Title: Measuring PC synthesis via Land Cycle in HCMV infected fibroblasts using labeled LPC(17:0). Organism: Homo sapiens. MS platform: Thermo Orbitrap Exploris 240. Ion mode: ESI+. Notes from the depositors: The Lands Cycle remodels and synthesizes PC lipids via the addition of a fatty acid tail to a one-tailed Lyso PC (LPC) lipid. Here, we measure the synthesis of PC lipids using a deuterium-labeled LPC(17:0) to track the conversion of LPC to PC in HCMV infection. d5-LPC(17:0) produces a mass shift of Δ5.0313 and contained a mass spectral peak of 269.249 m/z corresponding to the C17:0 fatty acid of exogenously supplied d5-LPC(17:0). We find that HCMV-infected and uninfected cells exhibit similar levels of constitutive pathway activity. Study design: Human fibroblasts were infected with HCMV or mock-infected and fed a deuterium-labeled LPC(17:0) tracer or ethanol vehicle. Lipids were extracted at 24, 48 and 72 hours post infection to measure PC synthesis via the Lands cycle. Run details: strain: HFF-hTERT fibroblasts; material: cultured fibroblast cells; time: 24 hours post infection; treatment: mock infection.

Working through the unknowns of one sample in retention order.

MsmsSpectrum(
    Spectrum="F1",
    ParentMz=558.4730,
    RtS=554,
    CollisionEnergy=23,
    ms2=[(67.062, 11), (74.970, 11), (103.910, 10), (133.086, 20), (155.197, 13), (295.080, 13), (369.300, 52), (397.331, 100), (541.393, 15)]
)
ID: Ion formula probably C32H64NO6+.
Assigned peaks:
369.300: C22H41O4+
397.331: C24H45O4+

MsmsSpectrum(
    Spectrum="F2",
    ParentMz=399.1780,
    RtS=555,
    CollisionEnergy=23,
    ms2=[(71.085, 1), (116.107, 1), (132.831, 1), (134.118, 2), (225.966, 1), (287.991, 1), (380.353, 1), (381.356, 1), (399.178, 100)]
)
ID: No formula scored well. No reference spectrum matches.

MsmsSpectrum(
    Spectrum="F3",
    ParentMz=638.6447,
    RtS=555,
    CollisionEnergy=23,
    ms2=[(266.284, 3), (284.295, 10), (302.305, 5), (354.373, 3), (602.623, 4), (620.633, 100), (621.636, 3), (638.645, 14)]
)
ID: Likely the lipid Cer 41:0;O2 (C41H83NO3, [M+H]+).
Assigned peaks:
284.295: C18H38NO+
302.305: C18H40NO2+
602.623: C41H80NO+
620.633: C41H82NO2+
638.645: C41H84NO3+ precursor

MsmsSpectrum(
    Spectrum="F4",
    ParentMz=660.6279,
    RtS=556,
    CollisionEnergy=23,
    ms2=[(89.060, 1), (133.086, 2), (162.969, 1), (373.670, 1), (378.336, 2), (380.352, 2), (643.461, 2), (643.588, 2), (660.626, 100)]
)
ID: Composition C41H83NNaO3+; not identified further. This ion alone may not settle the call.

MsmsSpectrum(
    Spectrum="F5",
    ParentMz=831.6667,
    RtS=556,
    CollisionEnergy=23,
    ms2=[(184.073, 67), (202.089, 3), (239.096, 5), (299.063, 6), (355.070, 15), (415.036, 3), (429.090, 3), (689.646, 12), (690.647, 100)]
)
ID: Composition C47H93NO8P+; not identified further. What was isolated is the M+1 isotope of that ion. The spectrum may be mixed.

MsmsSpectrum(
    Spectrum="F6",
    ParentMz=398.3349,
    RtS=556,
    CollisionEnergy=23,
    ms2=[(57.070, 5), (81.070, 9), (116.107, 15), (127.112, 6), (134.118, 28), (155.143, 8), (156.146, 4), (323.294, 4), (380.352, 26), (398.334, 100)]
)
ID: Composition C24H45O4+; not identified further. What was isolated is the M+1 isotope of that ion.

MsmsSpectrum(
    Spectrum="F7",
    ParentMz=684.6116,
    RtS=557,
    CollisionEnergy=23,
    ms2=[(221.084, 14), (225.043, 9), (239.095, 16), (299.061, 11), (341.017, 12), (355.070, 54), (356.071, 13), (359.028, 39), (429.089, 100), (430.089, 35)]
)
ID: Likely siloxane background ion. The spectrum may be mixed.

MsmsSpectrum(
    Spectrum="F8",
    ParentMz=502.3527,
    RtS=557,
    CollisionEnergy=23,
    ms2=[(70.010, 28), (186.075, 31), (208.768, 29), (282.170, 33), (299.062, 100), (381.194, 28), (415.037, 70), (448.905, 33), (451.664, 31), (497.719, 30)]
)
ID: Likely siloxane background ion. A better scan would help confirm this.

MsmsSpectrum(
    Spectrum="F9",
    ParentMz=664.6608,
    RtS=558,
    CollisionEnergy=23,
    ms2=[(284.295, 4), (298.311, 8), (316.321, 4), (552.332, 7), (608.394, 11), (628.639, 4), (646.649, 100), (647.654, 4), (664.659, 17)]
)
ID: Tentatively the lipid Cer 43:1;O2 (C43H85NO3, [M+H]+).
Assigned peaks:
284.295: C18H38NO+
298.311: C19H40NO+
628.639: C43H82NO+
646.649: C43H84NO2+
664.659: C43H86NO3+ precursor

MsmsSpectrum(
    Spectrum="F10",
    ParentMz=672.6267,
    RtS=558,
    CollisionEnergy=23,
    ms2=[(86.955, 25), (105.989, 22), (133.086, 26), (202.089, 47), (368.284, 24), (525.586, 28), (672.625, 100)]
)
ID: Composition C42H83NNaO3+; not identified further. This ion alone may not settle the call.

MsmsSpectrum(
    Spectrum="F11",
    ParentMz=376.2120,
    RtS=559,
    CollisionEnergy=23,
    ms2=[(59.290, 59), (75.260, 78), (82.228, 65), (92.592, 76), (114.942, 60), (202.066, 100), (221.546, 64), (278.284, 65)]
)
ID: Ion formula probably C21H30NO5+. Much of the strong signal is not assigned to this ion.

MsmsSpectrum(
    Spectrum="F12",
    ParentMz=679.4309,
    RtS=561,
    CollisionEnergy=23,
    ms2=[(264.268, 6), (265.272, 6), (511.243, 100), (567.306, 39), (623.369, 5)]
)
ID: Candidate ion formulas, none certain: C40H59N2O7+ 0.09. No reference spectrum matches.

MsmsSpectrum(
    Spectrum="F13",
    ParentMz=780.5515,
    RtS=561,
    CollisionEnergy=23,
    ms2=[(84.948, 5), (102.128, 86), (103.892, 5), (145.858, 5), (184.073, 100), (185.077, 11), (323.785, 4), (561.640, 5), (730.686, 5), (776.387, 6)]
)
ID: Ion formula probably C42H80NNaO8P+. Likely class: Glycerophospholipids. This ion alone may not settle the call.
Assigned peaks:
102.128: C6H16N+

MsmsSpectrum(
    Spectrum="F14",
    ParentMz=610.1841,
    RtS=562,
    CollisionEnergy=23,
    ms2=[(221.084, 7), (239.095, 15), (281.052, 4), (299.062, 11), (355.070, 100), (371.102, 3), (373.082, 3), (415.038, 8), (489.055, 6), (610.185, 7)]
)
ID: Likely siloxane background ion.

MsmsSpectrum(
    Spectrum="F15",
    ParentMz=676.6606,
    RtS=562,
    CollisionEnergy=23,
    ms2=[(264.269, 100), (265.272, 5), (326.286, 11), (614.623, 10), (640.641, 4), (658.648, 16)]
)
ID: Tentatively the lipid Cer 44:2;O2 (C44H85NO3, [M+H]+).
Assigned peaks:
264.269: C18H34N+
614.623: C42H80NO+
658.648: C44H84NO2+

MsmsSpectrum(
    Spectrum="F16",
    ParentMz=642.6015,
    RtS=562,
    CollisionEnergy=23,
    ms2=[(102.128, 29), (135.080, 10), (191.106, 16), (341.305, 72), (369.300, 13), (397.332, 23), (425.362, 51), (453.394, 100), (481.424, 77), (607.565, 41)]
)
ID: Composition C39H80NO5+; not identified further. Much of the strong signal is not assigned to this ion. The spectrum may be mixed.

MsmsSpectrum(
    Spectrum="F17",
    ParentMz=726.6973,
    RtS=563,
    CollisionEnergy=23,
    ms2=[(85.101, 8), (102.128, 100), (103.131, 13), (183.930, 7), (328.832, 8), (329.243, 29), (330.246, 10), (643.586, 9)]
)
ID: Tentatively the lipid Cer 45:0;O4 (C45H91NO5, [M+H]+). A better scan would help confirm this.
Assigned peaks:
85.101: C6H13+
102.128: C6H16N+

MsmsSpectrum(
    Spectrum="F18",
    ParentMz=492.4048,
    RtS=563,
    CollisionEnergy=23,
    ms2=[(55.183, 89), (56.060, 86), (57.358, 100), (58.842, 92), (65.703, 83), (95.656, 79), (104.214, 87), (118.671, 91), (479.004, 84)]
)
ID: Ion formula probably C30H54NO4+. A better scan would help confirm this. Much of the strong signal is not assigned to this ion.

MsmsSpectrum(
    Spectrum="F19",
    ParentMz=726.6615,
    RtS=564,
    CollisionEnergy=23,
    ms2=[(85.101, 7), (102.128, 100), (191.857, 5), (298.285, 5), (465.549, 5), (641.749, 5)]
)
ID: Ion formula probably C44H88NO6+. A better scan would help confirm this. The spectrum may be mixed.
Assigned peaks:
85.101: C6H13+
102.128: C6H16N+

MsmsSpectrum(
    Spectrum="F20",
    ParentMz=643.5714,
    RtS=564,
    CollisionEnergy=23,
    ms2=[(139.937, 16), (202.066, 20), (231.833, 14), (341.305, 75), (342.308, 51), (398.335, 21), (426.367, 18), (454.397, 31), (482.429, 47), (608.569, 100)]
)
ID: Ion formula probably C38H76NO6+. What was isolated is the M+1 isotope of that ion. The spectrum may be mixed.

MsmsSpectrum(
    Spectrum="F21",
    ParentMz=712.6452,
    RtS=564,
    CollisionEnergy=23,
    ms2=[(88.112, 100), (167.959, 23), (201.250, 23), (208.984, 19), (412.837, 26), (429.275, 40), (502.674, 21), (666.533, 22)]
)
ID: Ion formula probably C43H86NO6+. The spectrum may be mixed.

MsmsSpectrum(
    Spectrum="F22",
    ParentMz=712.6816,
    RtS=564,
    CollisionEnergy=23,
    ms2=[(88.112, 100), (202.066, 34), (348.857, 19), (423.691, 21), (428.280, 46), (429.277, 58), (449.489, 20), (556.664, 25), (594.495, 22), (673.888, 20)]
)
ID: Ion formula probably C44H90NO5+.

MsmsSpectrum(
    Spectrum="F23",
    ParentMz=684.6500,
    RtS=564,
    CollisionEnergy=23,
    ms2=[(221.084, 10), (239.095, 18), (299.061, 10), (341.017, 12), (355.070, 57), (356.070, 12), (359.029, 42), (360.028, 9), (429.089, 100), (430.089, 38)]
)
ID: Ion formula probably C42H86NO5+. This spectrum alone may not be enough to confirm it. Much of the strong signal is not assigned to this ion. The spectrum may be mixed.

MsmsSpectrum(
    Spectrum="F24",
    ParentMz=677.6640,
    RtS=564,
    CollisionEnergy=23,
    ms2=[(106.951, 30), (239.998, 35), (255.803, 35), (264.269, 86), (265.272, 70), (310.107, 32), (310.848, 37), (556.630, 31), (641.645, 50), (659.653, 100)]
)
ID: Composition C44H86NO3+; not identified further. What was isolated is the M+1 isotope of that ion.

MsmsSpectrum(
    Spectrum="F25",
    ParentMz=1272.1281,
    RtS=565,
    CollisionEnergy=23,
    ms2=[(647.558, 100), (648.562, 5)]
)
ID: Ion formula probably C78H152NaO10+. Much of the strong signal is not assigned to this ion.

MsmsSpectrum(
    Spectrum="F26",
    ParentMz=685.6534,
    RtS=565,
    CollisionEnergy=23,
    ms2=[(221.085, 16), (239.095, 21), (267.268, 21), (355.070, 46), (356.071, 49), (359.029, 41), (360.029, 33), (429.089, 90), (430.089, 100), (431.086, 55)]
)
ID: Likely siloxane background ion.

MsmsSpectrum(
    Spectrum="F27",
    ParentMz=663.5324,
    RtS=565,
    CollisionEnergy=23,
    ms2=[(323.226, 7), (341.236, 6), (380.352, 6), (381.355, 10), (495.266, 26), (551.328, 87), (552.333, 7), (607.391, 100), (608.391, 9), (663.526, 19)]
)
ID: Composition C39H76KO5+; not identified further. This ion alone may not settle the call. Much of the strong signal is not assigned to this ion.

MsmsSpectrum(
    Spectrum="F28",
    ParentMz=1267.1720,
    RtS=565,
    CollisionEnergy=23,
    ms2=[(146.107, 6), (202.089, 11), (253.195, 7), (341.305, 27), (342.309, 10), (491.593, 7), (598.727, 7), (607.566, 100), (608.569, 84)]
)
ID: Ion formula probably C78H156NO10+. This ion alone may not settle the call. Much of the strong signal is not assigned to this ion.

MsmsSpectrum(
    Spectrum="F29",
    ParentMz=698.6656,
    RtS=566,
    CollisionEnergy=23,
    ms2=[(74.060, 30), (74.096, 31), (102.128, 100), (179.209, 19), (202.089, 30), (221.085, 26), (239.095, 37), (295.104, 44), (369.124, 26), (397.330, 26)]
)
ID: Ion formula probably C43H88NO5+. A better scan would help confirm this.

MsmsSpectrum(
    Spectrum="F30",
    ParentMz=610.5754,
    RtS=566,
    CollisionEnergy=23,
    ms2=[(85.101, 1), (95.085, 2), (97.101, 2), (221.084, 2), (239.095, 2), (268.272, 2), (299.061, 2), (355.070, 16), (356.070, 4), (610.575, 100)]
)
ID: Likely siloxane background ion.
